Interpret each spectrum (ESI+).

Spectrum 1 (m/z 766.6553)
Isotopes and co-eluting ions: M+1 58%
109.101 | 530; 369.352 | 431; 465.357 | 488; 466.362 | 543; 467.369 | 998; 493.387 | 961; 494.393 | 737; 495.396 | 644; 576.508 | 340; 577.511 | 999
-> Ion formula probably C46H88NO7+. tR 534 s. CE 35.

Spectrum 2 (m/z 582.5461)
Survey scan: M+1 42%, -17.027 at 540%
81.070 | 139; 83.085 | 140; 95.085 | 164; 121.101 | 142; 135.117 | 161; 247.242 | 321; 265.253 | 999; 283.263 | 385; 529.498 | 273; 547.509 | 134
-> [M+NH4]+ of C36H68O4; a weak lead is 7-[(Z)-icos-11-enoyl]oxyhexadecanoic acid, CCCCCCCCC=CCCCCCCCCCC(=O)OC(CCCCCCCCC)CCCCCC(=O)O or something close to it. Class: Fatty Acyls. tR 534 s. CE 35.
Peak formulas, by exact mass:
- 547.509 C36H67O3+ loss of H2O + NH3
- 529.498 C36H65O2+ loss of 2 H2O + NH3
- 283.263 C18H35O2+
- 265.253 C18H33O+
- 247.242 C18H31+
- 135.117 C10H15+
- 121.101 C9H13+
- 95.085 C7H11+
- 83.085 C6H11+
- 81.070 C6H9+

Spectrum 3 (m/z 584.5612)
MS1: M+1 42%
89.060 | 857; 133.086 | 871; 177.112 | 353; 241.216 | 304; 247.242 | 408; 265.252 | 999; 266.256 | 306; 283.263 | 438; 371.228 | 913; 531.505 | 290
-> Likely formula C36H70O4 ([M+NH4]+, ion C36H74NO4+). tR 534 s. CE 35.
Peak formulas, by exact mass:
- 283.263 C18H35O2+
- 265.252 C18H33O+
- 247.242 C18H31+
- 241.216 C15H29O2+

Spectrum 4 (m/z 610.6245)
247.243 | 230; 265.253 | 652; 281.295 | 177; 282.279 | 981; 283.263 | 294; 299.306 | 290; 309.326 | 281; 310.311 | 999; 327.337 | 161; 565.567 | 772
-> Precursor loses C2H7N to 565.567. Candidate ion formulas, none certain: C38H80N3O2+ (score 0.89, explains 78%). If C38H80N3O2+: peaks explained: 565.567 C36H73N2O2+, 327.337 C20H43N2O+, 310.311 C20H40NO+, 309.326 C20H41N2+, 299.306 C18H39N2O+, 283.263 C18H35O2+, 282.279 C18H36NO+, 281.295 C18H37N2+, 265.253 C18H33O+, 247.243 C18H31+. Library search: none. The spectrum may be mixed. tR 535 s. CE 35.

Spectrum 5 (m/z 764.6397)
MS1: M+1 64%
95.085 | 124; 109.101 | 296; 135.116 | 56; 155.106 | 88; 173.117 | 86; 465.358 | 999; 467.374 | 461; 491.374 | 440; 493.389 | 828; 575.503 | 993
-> Likely formula C46H82O7 ([M+NH4]+, ion C46H86NO7+). Class: Glycerolipids. tR 535 s. CE 35.
Peak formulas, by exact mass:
- 575.503 C37H67O4+
- 493.389 C30H53O5+
- 491.374 C30H51O5+
- 467.374 C28H51O5+
- 465.358 C28H49O5+
- 173.117 C9H17O3+
- 155.106 C9H15O2+
- 135.116 C10H15+
- 109.101 C8H13+
- 95.085 C7H11+

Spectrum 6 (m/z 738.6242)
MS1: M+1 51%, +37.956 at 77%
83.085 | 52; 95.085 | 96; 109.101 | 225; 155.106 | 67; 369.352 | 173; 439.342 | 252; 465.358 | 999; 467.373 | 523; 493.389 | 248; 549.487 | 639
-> [M+NH4]+ of C44H80O7; a weak lead is CCCCCC=CCC=CCCCCCCCC(=O)OCC(CO)COC(=O)CCCC(=O)OC(CCCCCCCC)CCCCCCCC or something close to it. tR 535 s. CE 35.
Peak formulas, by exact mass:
- 549.487 C35H65O4+
- 493.389 C30H53O5+
- 467.373 C28H51O5+
- 465.358 C28H49O5+
- 439.342 C26H47O5+
- 369.352 C27H45+
- 155.106 C9H15O2+
- 109.101 C8H13+
- 95.085 C7H11+
- 83.085 C6H11+

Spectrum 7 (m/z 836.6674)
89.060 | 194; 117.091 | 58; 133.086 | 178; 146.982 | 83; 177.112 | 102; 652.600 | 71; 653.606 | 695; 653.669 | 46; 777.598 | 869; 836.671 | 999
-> Likely the lipid SM 42:2;O2 (C47H93N2O6P, [M+Na]+). What was isolated is the M+1 isotope of that ion. The spectrum may be mixed. tR 536 s. CE 35.

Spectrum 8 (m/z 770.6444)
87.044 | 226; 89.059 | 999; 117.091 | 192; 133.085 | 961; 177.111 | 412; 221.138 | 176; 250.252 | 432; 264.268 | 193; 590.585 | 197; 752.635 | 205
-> Precursor loses H2O to 752.635. Small ions: 117.091 C6H13O2+, 89.059 C4H9O2+, 87.044 C4H7O2+. Formula: undetermined. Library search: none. tR 536 s. CE 35.

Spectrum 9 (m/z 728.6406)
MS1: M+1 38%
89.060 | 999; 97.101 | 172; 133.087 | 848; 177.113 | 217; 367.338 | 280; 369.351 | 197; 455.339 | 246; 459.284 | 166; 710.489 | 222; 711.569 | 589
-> Ion formula probably C43H86NO7+. tR 536 s. CE 35.
Peak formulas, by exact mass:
- 369.351 C27H45+
- 97.101 C7H13+

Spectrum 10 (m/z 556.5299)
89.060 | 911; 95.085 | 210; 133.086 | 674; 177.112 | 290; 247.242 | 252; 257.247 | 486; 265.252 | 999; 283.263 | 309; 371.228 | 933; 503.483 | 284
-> Likely formula C34H66O4 ([M+NH4]+, ion C34H70NO4+). Class: Fatty Acyls. The spectrum may be mixed. tR 536 s. CE 35.
Structure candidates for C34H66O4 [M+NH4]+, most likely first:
- Hexadecanoyl-5-hydroxyoctadecanoate ester, CCCCCCCCCCCCCCCC(=O)OC(CCCCCCCCCCCCC)CCCC(=O)O (0.08)
- FAHFA 34:0, CCCCCCCCCCCCCCCC(=O)OC(CCCCCCCCC)CCCCCCCC(=O)O (0.05)
- 18-hexadecanoyloxyoctadecanoic acid, CCCCCCCCCCCCCCCC(=O)OCCCCCCCCCCCCCCCCCC(=O)O (0.03)
- Hexadecanoyl-7-hydroxyoctadecanoate ester, CCCCCCCCCCCCCCCC(=O)OC(CCCCCCCCCCC)CCCCCC(=O)O (0.03)
- not listed (0.81)
Peak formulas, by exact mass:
- 503.483 C34H63O2+ loss of 2 H2O + NH3
- 283.263 C18H35O2+
- 265.252 C18H33O+
- 257.247 C16H33O2+
- 247.242 C18H31+
- 95.085 C7H11+

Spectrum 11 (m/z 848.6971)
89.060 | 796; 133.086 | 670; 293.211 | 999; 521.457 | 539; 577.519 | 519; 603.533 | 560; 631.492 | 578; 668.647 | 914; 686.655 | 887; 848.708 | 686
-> Small ions: 89.060 C4H9O2+. Formula: undetermined. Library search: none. The spectrum may be mixed. tR 536 s. CE 35.

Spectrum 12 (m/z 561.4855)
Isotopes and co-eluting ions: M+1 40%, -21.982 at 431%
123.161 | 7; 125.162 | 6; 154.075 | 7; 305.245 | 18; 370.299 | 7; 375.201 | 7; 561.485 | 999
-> Composition C34H66NaO4+; not identified further. This ion alone may not settle the call. tR 537 s. CE 35.

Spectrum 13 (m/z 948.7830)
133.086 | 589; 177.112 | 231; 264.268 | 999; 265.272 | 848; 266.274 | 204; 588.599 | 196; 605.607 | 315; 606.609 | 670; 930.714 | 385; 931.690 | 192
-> Ion formula probably C57H106NO9+. A better scan would help confirm this. The spectrum may be mixed. tR 537 s. CE 35.
Peak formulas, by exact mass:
- 606.609 C44H78+•
- 264.268 C18H34N+

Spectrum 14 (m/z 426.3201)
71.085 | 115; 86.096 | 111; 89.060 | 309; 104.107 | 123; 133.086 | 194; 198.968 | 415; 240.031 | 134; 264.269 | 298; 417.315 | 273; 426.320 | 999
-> Ion formula probably C24H44NO5+. A better scan would help confirm this. The spectrum may be mixed. tR 537 s. CE 35.

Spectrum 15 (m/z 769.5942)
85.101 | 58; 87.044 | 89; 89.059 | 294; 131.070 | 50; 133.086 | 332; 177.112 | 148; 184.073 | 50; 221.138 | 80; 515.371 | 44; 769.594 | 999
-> Ion formula probably C46H82NaO7+. The spectrum may be mixed. tR 538 s. CE 35.
Peak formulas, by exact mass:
- 769.594 C46H82NaO7+ (precursor)
- 184.073 C9H12O4+•
- 131.070 C6H11O3+
- 87.044 C4H7O2+
- 85.101 C6H13+

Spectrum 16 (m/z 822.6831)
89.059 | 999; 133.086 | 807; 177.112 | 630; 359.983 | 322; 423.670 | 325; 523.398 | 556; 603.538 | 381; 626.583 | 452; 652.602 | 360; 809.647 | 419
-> Small ions: 89.059 C4H9O2+. Formula: undetermined. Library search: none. tR 538 s. CE 35.

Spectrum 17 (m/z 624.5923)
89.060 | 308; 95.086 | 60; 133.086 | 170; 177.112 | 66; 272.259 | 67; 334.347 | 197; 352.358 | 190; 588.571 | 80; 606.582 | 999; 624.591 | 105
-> A weak lead: Cer 39:1;O3, C39H77NO4, [M+H]+. The spectrum may be mixed. tR 539 s. CE 35.
Peak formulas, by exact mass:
- 624.591 C39H78NO4+ (precursor)
- 606.582 C39H76NO3+ loss of H2O
- 588.571 C39H74NO2+ loss of 2 H2O
- 352.358 C23H46NO+
- 334.347 C23H44N+
- 272.259 C16H34NO2+
- 95.086 C7H11+

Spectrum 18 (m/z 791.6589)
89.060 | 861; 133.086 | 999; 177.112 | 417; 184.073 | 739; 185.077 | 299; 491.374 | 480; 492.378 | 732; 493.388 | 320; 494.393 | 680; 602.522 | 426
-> Small ions: 89.060 C4H9O2+. Formula: undetermined. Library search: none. The spectrum may be mixed. tR 540 s. CE 35.

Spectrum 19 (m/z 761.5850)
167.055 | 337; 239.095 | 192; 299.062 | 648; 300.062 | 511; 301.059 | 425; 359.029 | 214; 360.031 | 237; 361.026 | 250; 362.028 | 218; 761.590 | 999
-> Formula: undetermined. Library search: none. The spectrum may be mixed. tR 541 s. CE 35.

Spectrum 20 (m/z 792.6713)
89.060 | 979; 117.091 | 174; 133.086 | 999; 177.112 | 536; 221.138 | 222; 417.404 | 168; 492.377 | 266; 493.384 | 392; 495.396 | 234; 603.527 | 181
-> Ion formula probably C48H90NO7+. This ion alone may not settle the call. The spectrum may be mixed. tR 541 s. CE 35.
Peak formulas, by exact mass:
- 117.091 C6H13O2+

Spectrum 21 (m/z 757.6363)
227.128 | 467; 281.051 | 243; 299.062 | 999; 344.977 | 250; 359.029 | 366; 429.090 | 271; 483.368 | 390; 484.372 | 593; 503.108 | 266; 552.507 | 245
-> Formula: undetermined. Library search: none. The spectrum may be mixed. tR 541 s. CE 35.

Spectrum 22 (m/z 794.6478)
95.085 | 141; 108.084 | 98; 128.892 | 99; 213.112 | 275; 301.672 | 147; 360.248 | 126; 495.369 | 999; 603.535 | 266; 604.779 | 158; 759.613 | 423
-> Likely formula C47H84O8 ([M+NH4]+, ion C47H88NO8+). Class: Glycerolipids. A better scan would help confirm this. The spectrum may be mixed. tR 544 s. CE 35.
Peak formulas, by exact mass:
- 759.613 C47H83O7+ loss of H2O + NH3
- 603.535 C39H71O4+
- 495.369 C29H51O6+
- 213.112 C11H17O4+
- 95.085 C7H11+

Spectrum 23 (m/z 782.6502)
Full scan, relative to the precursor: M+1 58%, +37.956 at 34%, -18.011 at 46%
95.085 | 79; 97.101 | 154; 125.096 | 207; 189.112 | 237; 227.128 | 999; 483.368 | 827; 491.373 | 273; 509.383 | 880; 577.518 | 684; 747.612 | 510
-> Ion formula probably C46H88NO8+. tR 545 s. CE 35.
Peak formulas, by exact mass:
- 747.612 C46H83O7+ loss of H2O + NH3
- 577.518 C37H69O4+
- 509.383 C30H53O6+
- 483.368 C28H51O6+
- 227.128 C12H19O4+
- 189.112 C9H17O4+
- 125.096 C8H13O+
- 97.101 C7H13+
- 95.085 C7H11+

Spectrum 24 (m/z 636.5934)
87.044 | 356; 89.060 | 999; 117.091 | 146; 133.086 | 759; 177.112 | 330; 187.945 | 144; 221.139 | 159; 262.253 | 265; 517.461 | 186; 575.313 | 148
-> Small ions: 117.091 C6H13O2+, 89.060 C4H9O2+, 87.044 C4H7O2+. Formula: undetermined. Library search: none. The spectrum may be mixed. tR 545 s. CE 35.

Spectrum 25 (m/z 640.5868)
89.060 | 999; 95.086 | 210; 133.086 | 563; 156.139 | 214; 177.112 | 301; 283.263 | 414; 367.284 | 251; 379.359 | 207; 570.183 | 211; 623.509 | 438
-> Composition C39H78NO5+; not identified further. A better scan would help confirm this. tR 546 s. CE 35.
Peak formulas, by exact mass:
- 283.263 C18H35O2+
- 95.086 C7H11+

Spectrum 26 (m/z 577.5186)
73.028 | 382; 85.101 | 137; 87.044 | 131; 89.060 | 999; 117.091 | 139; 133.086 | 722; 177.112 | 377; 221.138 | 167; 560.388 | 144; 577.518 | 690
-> Composition C37H69O4+; not identified further. Class: Glycerolipids. A better scan would help confirm this. tR 546 s. CE 35.
Peak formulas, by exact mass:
- 577.518 C37H69O4+ (precursor)
- 117.091 C6H13O2+
- 87.044 C4H7O2+
- 85.101 C6H13+
- 73.028 C3H5O2+

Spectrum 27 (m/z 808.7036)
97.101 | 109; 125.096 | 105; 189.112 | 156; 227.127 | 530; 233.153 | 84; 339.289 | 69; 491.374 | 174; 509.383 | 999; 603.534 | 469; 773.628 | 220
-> Ion formula probably C49H94NO7+. tR 546 s. CE 35.
Peak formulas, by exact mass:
- 603.534 C39H71O4+
- 509.383 C30H53O6+
- 339.289 C21H39O3+
- 233.153 C15H21O2+
- 227.127 C12H19O4+
- 189.112 C9H17O4+
- 125.096 C8H13O+
- 97.101 C7H13+

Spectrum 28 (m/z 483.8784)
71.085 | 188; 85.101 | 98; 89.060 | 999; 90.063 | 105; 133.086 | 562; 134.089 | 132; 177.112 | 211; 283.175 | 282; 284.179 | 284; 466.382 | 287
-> Small ions: 89.060 C4H9O2+, 85.101 C6H13+, 71.085 C5H11+. Formula: undetermined. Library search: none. The spectrum may be mixed. tR 547 s. CE 35.

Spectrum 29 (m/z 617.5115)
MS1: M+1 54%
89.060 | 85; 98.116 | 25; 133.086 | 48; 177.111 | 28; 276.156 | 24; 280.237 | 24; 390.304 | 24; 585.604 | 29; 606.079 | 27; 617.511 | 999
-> Ion formula probably C37H70NaO5+. A better scan would help confirm this. tR 547 s. CE 35.

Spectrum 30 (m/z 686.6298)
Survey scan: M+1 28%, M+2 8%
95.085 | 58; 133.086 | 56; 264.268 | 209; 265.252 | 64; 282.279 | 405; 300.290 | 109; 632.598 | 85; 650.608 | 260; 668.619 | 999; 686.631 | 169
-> A weak lead: Cer 41:0;O5, C41H83NO6, [M+H]+. tR 547 s. CE 35.
Peak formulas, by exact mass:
- 686.631 C41H84NO6+ (precursor)
- 668.619 C41H82NO5+ loss of H2O
- 650.608 C41H80NO4+ loss of 2 H2O
- 632.598 C41H78NO3+ loss of 3 H2O
- 300.290 C18H38NO2+
- 282.279 C18H36NO+
- 265.252 C18H33O+
- 264.268 C18H34N+
- 95.085 C7H11+

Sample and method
Species: Homo sapiens
Instrument: Obitrap ID-X Tribrid
Study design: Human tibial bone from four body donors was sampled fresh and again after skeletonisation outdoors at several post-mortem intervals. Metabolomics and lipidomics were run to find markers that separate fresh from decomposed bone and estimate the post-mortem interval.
This injection: clinical group: deceased body donor; time: 834 days post-mortem; decomposition stage: Skeletonised; method: reversed-phase C18, positive ESI, lipidomics; material: tibial bone
Dataset: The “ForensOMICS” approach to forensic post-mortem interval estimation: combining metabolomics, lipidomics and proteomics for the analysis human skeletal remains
